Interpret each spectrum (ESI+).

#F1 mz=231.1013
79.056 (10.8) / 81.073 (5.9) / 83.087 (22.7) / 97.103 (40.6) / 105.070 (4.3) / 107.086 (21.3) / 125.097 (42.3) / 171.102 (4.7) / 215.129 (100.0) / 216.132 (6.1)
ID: Fragments with one fitting formula: 97.103 C7H13+, 83.087 C6H11+, 79.056 C6H7+. RT = 224 s

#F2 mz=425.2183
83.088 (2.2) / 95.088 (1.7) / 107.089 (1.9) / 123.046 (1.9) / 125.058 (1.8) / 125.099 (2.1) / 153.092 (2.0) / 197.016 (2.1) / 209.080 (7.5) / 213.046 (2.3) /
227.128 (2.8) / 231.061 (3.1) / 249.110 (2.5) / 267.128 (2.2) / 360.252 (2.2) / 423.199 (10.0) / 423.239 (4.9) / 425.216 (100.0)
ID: Fragments with one fitting formula: 95.088 C7H11+. RT = 269 s

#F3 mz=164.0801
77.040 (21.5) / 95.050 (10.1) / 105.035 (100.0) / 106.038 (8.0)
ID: Formula candidates: C8H10N3O+, score 0.47. RT = 275 s

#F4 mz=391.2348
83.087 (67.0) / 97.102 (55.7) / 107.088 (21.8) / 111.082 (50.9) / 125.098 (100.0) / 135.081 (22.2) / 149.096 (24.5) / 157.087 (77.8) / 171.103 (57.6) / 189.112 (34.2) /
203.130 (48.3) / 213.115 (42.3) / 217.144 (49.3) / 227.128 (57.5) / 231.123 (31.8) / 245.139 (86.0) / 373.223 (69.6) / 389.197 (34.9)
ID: Tentative composition C19H35O8+. RT = 271 s.
Fragment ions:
  373.223: C19H33O7+ loss of H2O
  245.139: C12H21O5+
  231.123: C11H19O5+
  227.128: C12H19O4+
  217.144: C11H21O4+
  213.115: C11H17O4+
  203.130: C10H19O4+
  189.112: C9H17O4+
  171.103: C9H15O3+
  157.087: C8H13O3+
  149.096: C10H13O+
  135.081: C9H11O+
  125.098: C8H13O+
  111.082: C7H11O+
  97.102: C7H13+
  83.087: C6H11+

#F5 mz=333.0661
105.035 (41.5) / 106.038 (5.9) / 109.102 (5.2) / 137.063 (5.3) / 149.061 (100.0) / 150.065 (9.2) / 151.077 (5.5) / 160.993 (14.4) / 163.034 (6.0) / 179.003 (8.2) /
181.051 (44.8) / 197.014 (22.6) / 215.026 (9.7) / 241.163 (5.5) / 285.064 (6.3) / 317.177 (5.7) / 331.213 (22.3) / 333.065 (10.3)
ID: Tentatively Sulfadimethoxine, COc1cc(NS(=O)(=O)c2ccc(N)cc2)nc(OC)n1 (C12H14N4O4S, [M+Na]+). This ion alone may not settle the call. Estimated probability 0.63. RT = 238 s.
Fragment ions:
  333.065: C12H14N4NaO4S+ (precursor)
  163.034: C8H7N2S+
  149.061: C9H9O2+
  109.102: C8H13+
  105.035: C7H5O+

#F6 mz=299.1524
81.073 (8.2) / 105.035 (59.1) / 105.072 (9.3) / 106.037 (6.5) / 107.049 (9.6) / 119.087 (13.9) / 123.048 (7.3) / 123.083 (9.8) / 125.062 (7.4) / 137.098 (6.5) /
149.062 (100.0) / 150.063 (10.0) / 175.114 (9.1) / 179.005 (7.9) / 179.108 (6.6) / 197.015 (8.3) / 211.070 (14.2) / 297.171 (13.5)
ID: Tentative composition C15H23O6+. This scan alone may not settle the call. Much of the strong signal is not assigned to this ion. RT = 248 s

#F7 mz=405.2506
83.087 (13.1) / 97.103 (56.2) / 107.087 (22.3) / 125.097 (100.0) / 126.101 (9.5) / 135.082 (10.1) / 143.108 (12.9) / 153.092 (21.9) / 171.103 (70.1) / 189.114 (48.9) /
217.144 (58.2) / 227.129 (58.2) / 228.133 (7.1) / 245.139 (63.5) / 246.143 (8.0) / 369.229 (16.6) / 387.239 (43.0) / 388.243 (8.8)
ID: Tentative composition C20H37O8+. RT = 285 s.
Fragment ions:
  387.239: C20H35O7+ loss of H2O
  369.229: C20H33O6+ loss of 2 H2O
  245.139: C12H21O5+
  227.129: C12H19O4+
  217.144: C11H21O4+
  189.114: C9H17O4+
  171.103: C9H15O3+
  153.092: C9H13O2+
  143.108: C8H15O2+
  135.082: C9H11O+
  125.097: C8H13O+
  107.087: C8H11+
  97.103: C7H13+
  83.087: C6H11+

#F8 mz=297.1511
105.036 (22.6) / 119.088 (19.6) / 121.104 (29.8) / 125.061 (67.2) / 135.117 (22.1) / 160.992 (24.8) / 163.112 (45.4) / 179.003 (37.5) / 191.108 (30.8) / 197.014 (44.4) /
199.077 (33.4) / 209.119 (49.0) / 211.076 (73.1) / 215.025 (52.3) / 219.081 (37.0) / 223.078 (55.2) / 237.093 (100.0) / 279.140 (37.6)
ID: Formula candidates: C19H21O3+, score 0.51. If C19H21O3+: main product ions: 279.140 C19H19O2+, 237.093 C16H13O2+, 223.078 C15H11O2+, 219.081 C16H11O+, 211.076 C14H11O2+, 209.119 C12H17O3+, 199.077 C13H11O2+, 191.108 C12H15O2+, 163.112 C11H15O+, 135.117 C10H15+, 125.061 C7H9O2+, 119.088 C9H11+. Losses from the precursor: H2O to 279.140. RT = 264 s

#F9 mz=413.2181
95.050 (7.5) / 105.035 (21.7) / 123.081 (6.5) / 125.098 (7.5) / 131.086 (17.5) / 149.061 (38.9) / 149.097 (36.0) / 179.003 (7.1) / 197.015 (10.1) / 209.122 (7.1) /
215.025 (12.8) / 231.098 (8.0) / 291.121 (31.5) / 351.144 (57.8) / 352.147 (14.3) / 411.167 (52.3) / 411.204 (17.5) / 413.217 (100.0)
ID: Tentative composition C19H34NaO8+. RT = 271 s.
Fragment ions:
  413.217: C19H34NaO8+ (precursor)
  149.097: C10H13O+
  149.061: C9H9O2+
  131.086: C10H11+
  125.098: C8H13O+
  123.081: C8H11O+
  105.035: C7H5O+
  95.050: C6H7O+

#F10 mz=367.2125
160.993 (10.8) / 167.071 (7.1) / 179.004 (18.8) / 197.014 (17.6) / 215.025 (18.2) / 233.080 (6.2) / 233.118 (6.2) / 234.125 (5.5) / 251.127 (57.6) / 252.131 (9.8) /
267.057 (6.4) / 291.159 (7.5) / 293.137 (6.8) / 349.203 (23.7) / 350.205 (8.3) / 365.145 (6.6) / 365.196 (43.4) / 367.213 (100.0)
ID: Tentative composition C20H31O6+. RT = 235 s

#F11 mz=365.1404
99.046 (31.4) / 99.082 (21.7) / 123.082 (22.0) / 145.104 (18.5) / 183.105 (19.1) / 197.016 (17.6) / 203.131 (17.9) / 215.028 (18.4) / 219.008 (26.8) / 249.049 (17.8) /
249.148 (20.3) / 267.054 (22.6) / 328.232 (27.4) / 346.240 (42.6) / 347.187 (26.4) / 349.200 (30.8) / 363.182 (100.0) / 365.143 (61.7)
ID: Fragments with one fitting formula: 99.046 C5H7O2+. RT = 255 s

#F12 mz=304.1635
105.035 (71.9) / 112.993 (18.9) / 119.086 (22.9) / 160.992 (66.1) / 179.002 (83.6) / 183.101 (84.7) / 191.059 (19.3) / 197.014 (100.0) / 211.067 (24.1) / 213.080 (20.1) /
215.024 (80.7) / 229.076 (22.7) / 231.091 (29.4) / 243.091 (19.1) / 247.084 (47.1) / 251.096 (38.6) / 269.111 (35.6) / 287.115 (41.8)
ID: Not annotated. RT = 286 s

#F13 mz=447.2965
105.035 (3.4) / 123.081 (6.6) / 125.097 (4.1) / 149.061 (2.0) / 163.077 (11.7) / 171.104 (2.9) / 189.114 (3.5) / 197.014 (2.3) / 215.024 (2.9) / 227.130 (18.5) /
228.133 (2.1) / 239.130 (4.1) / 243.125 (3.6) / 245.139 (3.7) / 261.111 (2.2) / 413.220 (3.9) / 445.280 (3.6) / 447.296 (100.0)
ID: Not annotated. RT = 281 s

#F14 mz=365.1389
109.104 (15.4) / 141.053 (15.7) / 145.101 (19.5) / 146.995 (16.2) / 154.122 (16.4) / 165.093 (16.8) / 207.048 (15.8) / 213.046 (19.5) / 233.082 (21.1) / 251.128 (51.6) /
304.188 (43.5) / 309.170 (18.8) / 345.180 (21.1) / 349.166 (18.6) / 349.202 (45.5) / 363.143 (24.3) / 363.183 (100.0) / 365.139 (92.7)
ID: Tentative composition C20H22NaO5+. This ion alone may not settle the call. RT = 222 s

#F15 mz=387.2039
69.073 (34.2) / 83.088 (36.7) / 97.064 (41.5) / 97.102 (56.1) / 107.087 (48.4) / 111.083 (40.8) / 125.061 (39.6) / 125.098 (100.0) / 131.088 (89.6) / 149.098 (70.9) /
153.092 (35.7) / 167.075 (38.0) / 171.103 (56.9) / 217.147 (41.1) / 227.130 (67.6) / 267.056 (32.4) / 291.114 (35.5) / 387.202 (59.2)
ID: Fragments with one fitting formula: 111.083 C7H11O+, 107.087 C8H11+, 97.102 C7H13+. RT = 267 s

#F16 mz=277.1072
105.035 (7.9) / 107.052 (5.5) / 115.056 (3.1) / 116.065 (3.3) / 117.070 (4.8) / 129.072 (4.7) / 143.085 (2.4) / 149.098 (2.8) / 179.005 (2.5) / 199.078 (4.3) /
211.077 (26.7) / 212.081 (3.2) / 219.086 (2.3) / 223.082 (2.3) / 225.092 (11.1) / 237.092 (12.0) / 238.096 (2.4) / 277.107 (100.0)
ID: Tentative composition C15H17O5+. Estimated probability 0.53. RT = 238 s.
Fragment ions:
  277.107: C15H17O5+ (precursor)
  211.077: C14H11O2+ loss of CH6O3
  199.078: C13H11O2+ loss of C2H6O3
  149.098: C10H13O+
  143.085: C11H11+
  129.072: C10H9+
  117.070: C9H9+
  115.056: C9H7+
  105.035: C7H5O+

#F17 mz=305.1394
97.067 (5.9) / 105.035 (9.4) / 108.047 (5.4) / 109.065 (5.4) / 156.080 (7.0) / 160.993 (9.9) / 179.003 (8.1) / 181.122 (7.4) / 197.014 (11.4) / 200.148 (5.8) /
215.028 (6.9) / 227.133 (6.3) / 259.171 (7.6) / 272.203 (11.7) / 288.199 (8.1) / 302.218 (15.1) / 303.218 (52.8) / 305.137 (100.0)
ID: Fragments with one fitting formula: 97.067 C6H9O+. RT = 237 s

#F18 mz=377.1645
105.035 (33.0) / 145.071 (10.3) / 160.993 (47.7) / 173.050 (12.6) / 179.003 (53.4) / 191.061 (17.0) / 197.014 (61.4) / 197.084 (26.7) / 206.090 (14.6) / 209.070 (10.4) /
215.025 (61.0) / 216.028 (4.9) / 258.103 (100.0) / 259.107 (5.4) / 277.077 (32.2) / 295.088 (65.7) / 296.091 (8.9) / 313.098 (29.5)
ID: Formula candidates: C18H25N4O3S+, score 0.15. RT = 280 s

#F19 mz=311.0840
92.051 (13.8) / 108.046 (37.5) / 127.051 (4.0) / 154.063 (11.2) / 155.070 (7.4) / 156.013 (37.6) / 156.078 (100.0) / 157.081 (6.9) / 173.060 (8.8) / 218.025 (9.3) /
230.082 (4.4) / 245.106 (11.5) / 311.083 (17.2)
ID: Ion formula C12H15N4O4S+; adduct and structure open. Likely class: Benzene and substituted derivatives. This scan alone may not settle the call. Estimated probability 0.90. RT = 236 s.
Fragment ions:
  311.083: C12H15N4O4S+ (precursor)
  245.106: C12H13N4O2+ loss of H2O2S
  218.025: C6H8N3O4S+ loss of C6H7N
  156.078: C6H10N3O2+
  156.013: C6H6NO2S+
  155.070: C8H11O3+
  127.051: C5H7N2O2+
  108.046: C6H6NO+
  92.051: C6H6N+

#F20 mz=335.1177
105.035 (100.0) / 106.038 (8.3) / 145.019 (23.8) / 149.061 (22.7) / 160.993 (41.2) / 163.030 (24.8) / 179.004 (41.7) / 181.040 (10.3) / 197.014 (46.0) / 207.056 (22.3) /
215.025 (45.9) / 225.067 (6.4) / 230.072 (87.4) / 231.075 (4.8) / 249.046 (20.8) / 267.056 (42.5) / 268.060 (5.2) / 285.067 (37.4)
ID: Formula candidates: C15H19N4O3S+, score 0.45. Losses from the precursor: C5H8 to 267.056. RT = 229 s

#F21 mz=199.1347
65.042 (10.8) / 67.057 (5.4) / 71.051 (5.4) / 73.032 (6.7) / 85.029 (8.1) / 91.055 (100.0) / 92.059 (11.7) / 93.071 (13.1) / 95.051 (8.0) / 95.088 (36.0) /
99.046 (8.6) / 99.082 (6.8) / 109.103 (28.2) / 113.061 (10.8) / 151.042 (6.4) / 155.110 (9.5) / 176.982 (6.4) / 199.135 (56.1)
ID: Fragments with one fitting formula: 109.103 C8H13+, 93.071 C7H9+. RT = 262 s

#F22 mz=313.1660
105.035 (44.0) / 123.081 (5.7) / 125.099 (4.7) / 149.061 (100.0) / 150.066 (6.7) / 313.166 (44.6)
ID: Formula candidates: C17H21N4O2+, score 0.21. RT = 255 s

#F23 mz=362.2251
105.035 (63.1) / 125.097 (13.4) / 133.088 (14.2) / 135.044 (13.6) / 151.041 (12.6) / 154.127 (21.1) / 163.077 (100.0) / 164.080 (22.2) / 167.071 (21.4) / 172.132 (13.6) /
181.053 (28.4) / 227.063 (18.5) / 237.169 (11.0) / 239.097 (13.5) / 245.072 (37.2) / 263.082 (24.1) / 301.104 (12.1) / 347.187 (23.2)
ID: No confident match or formula. RT = 222 s

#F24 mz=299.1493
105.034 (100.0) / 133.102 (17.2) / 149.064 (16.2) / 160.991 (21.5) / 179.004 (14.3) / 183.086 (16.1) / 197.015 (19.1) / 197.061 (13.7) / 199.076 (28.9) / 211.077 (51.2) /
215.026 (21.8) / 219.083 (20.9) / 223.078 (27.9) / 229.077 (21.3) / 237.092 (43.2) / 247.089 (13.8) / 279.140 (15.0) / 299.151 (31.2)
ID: Tentative composition C15H23O6+. This scan alone may not settle the call. RT = 230 s

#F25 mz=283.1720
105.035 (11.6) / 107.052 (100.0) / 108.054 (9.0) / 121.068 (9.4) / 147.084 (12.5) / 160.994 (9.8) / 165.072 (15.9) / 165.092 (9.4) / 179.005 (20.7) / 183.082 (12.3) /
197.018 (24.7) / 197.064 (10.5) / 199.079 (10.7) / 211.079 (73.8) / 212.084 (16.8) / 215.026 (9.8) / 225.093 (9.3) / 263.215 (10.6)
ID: Formula candidates: C16H27O2S+, score 0.20. RT = 252 s

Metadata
Acquired on: maXis
Study design: Test of swab sampling for the International Space Station project. Swabs were loaded at different dose levels and compared with transfer controls, plate blanks and pooled QC samples.
Sample metadata: material: swab
Title: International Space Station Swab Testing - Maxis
